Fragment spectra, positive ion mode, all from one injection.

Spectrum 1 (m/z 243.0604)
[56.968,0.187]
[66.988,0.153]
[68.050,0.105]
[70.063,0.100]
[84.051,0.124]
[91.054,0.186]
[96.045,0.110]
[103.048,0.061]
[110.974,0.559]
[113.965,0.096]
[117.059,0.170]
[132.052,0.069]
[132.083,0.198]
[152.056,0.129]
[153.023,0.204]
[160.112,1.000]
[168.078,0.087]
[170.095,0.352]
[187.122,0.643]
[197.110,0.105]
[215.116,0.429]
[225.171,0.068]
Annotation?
Small ions: 91.054 C7H7+, 68.050 C4H6N+. Retention time: 411 s.

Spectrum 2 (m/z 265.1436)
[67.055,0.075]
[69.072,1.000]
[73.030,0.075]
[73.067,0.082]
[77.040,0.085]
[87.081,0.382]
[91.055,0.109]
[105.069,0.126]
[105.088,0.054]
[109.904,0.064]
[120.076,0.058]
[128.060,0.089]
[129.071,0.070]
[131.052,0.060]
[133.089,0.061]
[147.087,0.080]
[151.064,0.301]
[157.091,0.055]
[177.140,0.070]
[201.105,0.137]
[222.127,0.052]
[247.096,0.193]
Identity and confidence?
Likely formula C15H20O4 ([M+H]+, ion C15H21O4+). Much of the strong signal is not assigned to this ion. Retention time: 413 s.

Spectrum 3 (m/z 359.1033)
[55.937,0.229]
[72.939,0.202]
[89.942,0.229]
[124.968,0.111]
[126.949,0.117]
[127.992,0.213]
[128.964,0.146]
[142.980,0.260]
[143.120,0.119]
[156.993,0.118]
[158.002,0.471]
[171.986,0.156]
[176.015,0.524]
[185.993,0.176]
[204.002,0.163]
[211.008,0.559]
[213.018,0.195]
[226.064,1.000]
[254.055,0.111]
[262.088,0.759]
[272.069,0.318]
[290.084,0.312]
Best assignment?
Likely iron adduct ion: FeC14H25NO6+. Confidence 0.79. Retention time: 413 s.

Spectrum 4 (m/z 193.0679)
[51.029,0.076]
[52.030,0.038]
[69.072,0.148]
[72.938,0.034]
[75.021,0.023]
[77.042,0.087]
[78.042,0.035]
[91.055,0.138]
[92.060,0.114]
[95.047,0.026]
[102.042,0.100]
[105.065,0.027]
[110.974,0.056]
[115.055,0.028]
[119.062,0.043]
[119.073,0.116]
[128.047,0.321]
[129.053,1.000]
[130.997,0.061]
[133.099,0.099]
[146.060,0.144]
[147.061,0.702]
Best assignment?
The ion is C10H10NO3+. What was isolated is the M+1 isotope of that ion. Retention time: 415 s.

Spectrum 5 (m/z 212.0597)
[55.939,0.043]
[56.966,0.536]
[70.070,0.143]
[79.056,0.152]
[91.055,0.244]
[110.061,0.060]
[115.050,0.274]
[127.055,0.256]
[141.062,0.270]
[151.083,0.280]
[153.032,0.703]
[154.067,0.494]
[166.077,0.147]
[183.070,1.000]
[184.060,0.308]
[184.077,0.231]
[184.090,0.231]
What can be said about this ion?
Small ions: 110.061 C6H8NO+, 91.055 C7H7+. Retention time: 415 s.

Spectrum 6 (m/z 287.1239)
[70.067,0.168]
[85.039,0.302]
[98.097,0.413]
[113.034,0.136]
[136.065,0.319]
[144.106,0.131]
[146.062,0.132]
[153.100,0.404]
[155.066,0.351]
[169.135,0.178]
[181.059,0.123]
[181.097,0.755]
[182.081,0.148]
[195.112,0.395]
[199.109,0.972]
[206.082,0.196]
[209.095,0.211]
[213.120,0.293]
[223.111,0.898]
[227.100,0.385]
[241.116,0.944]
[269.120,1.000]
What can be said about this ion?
Small ions: 169.135 C9H17N2O+, 113.034 C4H5N2O2+, 98.097 C6H12N+, 85.039 C3H5N2O+. Retention time: 418 s.

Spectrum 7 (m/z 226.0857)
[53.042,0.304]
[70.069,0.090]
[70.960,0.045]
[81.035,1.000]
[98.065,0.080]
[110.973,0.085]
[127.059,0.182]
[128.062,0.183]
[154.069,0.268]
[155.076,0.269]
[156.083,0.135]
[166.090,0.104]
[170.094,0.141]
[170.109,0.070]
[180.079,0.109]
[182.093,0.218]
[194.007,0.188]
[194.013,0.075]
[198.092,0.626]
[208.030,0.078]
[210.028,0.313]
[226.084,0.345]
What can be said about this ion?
Likely formula C14H11NO2 ([M+H]+, ion C14H12NO2+). Retention time: 419 s.

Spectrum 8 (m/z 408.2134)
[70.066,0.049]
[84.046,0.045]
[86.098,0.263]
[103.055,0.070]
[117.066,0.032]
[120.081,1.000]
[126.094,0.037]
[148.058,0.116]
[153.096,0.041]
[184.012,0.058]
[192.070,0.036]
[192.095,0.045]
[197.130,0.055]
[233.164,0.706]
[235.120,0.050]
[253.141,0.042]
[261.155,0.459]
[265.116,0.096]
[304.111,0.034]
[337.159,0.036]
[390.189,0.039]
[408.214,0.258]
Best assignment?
Likely formula C20H29N3O6 ([M+H]+, ion C20H30N3O6+). Class: Polypeptides. Confidence 0.95. Retention time: 422 s.
Structure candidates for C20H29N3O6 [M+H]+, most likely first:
Leu-Phe-Glu, CC(C)CC(N)C(=O)NC(Cc1ccccc1)C(=O)NC(CCC(=O)O)C(=O)O 0.28
Ile-Phe-Glu, CCC(C)C(N)C(=O)NC(Cc1ccccc1)C(=O)NC(CCC(=O)O)C(=O)O 0.17
none of these 0.55
Peaks:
408.214 precursor
253.141 C9H21N2O6+
233.164 C14H21N2O+
197.130 C10H17N2O2+
120.081 C8H10N+
103.055 C8H7+
70.066 C4H8N+

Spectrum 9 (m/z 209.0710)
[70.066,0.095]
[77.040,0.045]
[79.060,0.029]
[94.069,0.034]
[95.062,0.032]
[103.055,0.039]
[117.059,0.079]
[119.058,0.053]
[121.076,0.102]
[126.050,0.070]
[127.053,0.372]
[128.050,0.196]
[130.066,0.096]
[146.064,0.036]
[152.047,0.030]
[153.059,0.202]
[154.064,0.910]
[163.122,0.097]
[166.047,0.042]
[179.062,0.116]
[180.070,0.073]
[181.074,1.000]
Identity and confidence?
The ion is C13H9N2O+. Confidence 0.99. Retention time: 424 s.
Peaks:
154.064 C11H8N+ (loss of C2HNO)
128.050 C9H6N+ (loss of C4H3NO)
127.053 C10H7+ (loss of C3H2N2O)
77.040 C6H5+

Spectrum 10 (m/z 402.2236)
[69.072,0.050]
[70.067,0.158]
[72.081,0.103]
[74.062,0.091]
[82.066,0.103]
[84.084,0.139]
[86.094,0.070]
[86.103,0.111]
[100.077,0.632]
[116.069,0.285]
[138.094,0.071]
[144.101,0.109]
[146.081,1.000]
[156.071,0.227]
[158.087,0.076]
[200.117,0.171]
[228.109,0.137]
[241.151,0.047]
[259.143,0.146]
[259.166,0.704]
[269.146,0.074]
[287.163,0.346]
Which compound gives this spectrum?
Small ions: 146.081 C6H12NO3+, 100.077 C5H10NO+, 82.066 C5H8N+, 72.081 C4H10N+. Retention time: 425 s.

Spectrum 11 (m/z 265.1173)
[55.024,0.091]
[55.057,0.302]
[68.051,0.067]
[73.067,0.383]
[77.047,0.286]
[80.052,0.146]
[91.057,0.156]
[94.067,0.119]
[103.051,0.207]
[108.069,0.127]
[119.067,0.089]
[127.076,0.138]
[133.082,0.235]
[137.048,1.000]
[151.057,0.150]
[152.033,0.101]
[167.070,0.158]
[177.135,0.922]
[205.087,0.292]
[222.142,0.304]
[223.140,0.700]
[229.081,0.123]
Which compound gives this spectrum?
Small ions: 127.076 C7H11O2+, 68.051 C4H6N+. Retention time: 426 s.

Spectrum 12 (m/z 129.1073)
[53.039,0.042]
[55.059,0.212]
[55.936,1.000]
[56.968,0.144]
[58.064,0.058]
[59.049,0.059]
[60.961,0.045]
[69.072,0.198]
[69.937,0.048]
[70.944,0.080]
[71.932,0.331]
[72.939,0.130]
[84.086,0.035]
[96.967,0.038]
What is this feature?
No confident match or formula. Retention time: 427 s.

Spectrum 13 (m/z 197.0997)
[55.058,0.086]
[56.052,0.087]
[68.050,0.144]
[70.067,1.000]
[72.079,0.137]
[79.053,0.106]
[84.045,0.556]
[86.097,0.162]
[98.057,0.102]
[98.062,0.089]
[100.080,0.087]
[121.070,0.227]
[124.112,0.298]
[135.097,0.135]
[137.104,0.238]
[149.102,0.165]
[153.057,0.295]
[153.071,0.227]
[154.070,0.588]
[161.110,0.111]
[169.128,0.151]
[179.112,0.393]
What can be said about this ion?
Small ions: 124.112 C8H14N+, 84.045 C4H6NO+, 68.050 C4H6N+. Retention time: 428 s.

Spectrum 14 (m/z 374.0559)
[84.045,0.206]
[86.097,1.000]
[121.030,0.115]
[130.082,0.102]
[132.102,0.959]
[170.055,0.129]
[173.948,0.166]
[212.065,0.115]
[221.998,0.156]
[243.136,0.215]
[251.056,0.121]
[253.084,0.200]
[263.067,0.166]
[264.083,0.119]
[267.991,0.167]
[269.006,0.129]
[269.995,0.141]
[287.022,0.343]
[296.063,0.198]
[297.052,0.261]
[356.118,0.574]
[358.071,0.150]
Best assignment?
Small ions: 86.097 C5H12N+, 84.045 C4H6NO+. Retention time: 428 s.

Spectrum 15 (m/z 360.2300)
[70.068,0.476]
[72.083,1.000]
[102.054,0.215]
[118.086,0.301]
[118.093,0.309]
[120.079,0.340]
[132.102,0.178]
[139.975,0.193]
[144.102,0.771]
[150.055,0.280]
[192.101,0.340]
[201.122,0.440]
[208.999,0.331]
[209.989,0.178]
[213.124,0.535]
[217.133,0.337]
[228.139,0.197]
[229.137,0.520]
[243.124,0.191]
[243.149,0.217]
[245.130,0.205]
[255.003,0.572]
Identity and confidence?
Small ions: 118.086 C5H12NO2+, 102.054 C4H8NO2+. Retention time: 429 s.

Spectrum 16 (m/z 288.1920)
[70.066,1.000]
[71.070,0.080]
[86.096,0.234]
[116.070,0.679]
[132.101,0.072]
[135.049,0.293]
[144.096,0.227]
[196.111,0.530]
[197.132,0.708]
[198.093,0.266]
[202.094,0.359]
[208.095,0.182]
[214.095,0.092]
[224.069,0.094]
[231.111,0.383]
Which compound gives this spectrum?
Best ion formula, uncertain: C13H26N3O4+. The call may need more than this one scan. Retention time: 430 s.

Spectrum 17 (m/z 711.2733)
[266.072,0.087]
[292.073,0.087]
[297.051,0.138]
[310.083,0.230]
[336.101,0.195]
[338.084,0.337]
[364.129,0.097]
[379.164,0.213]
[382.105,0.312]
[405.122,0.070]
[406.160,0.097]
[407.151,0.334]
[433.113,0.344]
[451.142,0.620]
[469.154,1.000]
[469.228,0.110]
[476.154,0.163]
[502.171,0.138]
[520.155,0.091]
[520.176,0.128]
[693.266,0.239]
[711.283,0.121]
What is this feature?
Neutral losses: H2O to 693.266. Tentative formulas, best first: C36H43N2O13+ (score 0.11, explains 100%). Retention time: 432 s.

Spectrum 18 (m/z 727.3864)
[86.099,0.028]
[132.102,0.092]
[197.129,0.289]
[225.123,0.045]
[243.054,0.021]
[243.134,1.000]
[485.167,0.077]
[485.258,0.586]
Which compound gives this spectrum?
Unknown. Retention time: 432 s.

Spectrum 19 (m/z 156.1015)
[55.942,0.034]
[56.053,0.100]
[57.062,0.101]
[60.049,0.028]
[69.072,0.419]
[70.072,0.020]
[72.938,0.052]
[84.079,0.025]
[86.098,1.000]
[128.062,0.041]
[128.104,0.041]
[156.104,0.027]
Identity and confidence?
The ion is C8H14NO2+. This ion alone may not settle the call. Much of the strong signal is not assigned to this ion. Retention time: 433 s.

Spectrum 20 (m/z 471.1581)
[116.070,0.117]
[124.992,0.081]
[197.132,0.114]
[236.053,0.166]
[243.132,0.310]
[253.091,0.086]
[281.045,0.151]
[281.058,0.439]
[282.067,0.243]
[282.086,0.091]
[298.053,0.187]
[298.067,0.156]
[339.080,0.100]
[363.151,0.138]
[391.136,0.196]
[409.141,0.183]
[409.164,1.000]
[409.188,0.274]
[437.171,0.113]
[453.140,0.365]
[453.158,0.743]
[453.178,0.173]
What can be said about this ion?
Neutral losses: H2S to 437.171. Small ions: 116.070 C5H10NO2+. Retention time: 435 s.

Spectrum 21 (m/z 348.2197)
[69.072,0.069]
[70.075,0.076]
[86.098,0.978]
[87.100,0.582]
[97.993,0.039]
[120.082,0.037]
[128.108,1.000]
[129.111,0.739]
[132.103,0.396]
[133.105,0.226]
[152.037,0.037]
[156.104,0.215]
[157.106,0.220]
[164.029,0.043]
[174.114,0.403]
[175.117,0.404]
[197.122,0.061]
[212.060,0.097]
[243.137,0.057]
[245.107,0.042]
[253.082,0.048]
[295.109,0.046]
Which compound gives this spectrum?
The ion is C16H31N2O6+. What was isolated is the M+1 isotope of that ion. Retention time: 436 s.

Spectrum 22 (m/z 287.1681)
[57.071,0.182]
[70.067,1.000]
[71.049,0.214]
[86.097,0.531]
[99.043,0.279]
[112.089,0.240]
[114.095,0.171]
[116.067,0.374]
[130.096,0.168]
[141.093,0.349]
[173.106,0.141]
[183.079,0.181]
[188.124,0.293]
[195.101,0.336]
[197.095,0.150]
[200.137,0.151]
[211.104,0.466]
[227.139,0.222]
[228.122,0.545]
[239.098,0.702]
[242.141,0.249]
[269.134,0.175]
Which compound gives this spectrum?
Small ions: 130.096 C5H12N3O+, 86.097 C5H12N+, 57.071 C4H9+. Retention time: 439 s.

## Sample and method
Source given for the study: vinegar
MS platform: Agilent 5977B,  TripleTOF5600
Material: commercial vinegar
Dataset: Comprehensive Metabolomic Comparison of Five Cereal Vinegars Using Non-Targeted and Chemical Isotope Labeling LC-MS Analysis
